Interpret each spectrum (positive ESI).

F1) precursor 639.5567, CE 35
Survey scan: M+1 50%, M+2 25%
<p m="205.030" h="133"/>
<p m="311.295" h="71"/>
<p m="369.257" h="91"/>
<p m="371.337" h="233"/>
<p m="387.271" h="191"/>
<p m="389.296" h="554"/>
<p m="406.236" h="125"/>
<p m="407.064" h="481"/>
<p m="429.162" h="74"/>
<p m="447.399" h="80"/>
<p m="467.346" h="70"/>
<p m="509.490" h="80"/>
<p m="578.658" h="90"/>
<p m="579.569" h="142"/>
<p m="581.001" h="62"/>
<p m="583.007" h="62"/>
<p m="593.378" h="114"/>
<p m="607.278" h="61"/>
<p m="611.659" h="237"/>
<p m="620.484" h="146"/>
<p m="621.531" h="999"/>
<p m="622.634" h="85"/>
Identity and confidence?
Best ion formula, uncertain: C39H75O6+. This scan alone may not settle the call. Much of the strong signal is not assigned to this ion. tR 5660 s.

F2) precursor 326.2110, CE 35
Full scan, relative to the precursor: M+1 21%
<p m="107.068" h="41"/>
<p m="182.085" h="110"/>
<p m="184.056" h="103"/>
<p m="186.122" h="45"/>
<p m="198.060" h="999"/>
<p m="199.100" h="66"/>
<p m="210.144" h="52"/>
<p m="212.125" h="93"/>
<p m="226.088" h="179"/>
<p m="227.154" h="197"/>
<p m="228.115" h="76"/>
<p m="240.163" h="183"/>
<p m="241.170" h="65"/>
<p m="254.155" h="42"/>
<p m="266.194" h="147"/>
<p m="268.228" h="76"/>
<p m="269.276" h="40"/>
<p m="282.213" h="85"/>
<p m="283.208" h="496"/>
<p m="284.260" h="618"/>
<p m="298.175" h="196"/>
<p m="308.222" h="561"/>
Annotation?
Best ion formula, uncertain: C21H28NO2+. Much of the strong signal is not assigned to this ion. tR 5793 s.

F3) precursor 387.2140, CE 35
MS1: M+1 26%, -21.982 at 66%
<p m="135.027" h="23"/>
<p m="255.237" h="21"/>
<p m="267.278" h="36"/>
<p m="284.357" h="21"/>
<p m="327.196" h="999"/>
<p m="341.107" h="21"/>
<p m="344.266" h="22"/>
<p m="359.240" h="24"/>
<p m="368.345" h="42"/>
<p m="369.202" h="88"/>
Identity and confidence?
Best ion formula, uncertain: C21H32NaO5+. Estimated probability 0.73. tR 5632 s.
Assigned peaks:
327.196 = C21H27O3+ (H5NaO2 lost)
369.202 = C21H30NaO4+ (H2O lost)

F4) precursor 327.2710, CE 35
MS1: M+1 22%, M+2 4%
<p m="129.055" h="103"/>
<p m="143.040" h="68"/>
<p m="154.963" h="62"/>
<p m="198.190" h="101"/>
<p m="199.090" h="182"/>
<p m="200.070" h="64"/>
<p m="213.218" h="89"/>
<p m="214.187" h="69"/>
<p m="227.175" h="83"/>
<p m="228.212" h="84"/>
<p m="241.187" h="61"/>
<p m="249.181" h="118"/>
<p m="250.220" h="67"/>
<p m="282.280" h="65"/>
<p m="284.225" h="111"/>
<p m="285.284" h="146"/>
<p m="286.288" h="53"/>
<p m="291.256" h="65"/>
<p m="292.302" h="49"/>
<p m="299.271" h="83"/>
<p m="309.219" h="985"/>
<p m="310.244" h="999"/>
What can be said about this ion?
Losses from the precursor: NH3 to 310.244. tR 5786 s.

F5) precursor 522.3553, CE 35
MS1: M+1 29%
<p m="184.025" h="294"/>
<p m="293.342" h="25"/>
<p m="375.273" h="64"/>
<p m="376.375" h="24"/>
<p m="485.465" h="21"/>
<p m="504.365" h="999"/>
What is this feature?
Best ion formula, uncertain: C26H53NO7P+. This scan alone may not settle the call. Much of the strong signal is not assigned to this ion. tR 5636 s.

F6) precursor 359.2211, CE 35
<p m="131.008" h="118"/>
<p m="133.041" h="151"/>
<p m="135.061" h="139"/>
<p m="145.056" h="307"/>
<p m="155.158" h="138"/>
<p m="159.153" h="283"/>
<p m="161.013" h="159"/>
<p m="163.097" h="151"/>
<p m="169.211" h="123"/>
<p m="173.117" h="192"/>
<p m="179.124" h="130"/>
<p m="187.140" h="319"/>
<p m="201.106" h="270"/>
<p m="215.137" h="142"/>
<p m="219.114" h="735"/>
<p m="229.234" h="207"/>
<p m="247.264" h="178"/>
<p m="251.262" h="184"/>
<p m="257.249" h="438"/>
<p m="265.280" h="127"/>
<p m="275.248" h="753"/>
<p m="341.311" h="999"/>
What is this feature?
Best ion formula, uncertain: C22H31O4+. This scan alone may not settle the call. Much of the strong signal is not assigned to this ion. tR 5725 s.

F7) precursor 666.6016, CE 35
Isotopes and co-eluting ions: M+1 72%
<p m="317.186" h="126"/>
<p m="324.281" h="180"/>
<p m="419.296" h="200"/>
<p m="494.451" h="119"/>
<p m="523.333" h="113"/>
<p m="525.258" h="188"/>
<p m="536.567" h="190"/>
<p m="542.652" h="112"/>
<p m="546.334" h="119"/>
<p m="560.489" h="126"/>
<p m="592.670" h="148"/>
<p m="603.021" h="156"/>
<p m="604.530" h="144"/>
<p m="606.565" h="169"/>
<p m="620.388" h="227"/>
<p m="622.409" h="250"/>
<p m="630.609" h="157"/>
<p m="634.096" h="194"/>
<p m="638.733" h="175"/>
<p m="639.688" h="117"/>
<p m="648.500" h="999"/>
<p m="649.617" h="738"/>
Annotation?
Best ion formula, uncertain: C41H80NO5+. This scan alone may not settle the call. Much of the strong signal is not assigned to this ion. tR 5749 s.

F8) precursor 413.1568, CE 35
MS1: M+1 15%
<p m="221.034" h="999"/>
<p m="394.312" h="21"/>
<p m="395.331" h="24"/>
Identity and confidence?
Composition C21H26NaO7+; not identified further. This scan alone may not settle the call. Much of the strong signal is not assigned to this ion. tR 5611 s.

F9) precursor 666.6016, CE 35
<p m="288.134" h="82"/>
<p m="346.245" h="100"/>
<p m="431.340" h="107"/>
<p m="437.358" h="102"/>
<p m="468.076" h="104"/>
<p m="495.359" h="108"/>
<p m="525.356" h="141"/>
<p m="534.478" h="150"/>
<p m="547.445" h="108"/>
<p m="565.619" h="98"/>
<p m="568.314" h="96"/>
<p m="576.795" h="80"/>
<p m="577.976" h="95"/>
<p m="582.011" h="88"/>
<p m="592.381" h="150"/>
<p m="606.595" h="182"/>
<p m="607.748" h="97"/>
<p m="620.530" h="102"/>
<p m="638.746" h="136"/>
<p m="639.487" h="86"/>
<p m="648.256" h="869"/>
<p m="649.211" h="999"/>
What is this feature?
Best ion formula, uncertain: C41H80NO5+. This scan alone may not settle the call. Much of the strong signal is not assigned to this ion. tR 5676 s.

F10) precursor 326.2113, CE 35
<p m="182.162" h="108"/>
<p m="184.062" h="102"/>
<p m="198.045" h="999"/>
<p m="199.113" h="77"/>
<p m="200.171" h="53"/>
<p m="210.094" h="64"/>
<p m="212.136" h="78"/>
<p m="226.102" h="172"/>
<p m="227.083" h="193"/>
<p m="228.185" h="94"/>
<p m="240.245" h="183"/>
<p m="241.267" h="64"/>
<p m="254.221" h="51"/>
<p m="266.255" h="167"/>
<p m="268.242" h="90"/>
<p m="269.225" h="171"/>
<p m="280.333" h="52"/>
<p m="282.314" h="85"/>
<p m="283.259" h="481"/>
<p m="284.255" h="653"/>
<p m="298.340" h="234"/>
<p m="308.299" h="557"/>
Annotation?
Best ion formula, uncertain: C21H28NO2+. This scan alone may not settle the call. Much of the strong signal is not assigned to this ion. tR 5772 s.

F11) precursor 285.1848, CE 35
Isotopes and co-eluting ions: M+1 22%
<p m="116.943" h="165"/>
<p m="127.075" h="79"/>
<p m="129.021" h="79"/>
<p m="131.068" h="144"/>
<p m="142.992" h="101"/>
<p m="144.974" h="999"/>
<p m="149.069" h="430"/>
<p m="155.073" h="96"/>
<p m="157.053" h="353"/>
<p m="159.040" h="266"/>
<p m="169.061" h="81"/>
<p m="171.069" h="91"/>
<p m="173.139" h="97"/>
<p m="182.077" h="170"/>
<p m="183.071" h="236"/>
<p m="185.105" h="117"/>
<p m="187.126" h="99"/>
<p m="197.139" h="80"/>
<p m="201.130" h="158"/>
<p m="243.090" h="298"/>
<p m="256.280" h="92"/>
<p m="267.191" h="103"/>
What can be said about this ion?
Unknown. tR 5740 s.

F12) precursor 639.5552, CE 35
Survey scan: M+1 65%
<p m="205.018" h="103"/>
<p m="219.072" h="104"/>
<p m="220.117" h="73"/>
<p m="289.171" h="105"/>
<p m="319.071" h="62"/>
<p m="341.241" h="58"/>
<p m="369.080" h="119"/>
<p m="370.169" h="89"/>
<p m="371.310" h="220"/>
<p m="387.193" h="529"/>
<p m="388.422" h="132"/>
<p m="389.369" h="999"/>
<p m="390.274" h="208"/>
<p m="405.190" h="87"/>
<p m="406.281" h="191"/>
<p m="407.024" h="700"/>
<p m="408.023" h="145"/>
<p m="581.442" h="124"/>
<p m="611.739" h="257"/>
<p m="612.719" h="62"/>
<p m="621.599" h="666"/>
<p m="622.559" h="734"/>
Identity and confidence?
Best ion formula, uncertain: C39H75O6+. This scan alone may not settle the call. Much of the strong signal is not assigned to this ion. tR 5791 s.

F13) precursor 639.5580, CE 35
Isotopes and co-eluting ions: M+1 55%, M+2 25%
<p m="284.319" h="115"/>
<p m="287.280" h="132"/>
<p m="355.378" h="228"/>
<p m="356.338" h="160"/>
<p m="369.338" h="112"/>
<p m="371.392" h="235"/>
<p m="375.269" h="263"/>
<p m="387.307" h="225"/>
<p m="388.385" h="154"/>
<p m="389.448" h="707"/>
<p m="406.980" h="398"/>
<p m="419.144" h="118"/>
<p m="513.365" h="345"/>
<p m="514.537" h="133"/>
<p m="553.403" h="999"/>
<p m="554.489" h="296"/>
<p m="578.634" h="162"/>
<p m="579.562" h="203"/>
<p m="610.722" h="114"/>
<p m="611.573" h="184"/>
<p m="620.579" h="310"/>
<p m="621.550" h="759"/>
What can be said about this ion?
Best ion formula, uncertain: C39H75O6+. This scan alone may not settle the call. Much of the strong signal is not assigned to this ion. tR 5688 s.

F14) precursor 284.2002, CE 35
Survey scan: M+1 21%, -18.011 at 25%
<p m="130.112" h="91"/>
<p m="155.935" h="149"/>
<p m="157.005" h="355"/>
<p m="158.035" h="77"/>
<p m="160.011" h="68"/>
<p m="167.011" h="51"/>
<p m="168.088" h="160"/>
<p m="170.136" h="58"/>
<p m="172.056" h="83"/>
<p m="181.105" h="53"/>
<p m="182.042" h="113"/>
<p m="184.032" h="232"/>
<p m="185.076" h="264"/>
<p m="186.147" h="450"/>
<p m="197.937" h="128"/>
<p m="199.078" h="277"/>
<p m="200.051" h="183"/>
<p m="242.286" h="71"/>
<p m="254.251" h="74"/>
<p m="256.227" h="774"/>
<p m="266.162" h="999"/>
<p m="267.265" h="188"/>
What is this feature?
Best ion formula, uncertain: C19H26NO+. This scan alone may not settle the call. Much of the strong signal is not assigned to this ion. tR 5696 s.

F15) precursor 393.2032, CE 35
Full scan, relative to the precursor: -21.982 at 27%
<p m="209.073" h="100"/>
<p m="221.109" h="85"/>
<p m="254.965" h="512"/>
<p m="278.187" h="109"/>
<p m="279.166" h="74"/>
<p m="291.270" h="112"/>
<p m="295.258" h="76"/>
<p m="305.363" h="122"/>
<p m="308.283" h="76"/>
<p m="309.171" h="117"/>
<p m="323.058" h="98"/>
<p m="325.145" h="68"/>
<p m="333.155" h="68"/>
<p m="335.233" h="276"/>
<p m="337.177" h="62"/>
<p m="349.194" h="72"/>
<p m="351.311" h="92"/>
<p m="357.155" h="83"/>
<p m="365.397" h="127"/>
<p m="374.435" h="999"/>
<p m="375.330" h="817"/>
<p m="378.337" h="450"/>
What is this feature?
Best ion formula, uncertain: C23H30NaO4+. Another ion of the same compound would help confirm this. Much of the strong signal is not assigned to this ion. tR 5731 s.

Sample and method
Listed for the study as a whole: Petroselinum crispum, blank sample
Instrument: LTQ-FT (Thermo Fisher Scientific)
Sample metadata: organism: Petroselinum crispum; tissue: root; treatment: cultivation shelf grown; cultivar: Paramount
Data set: LC-MS analysis of parsley
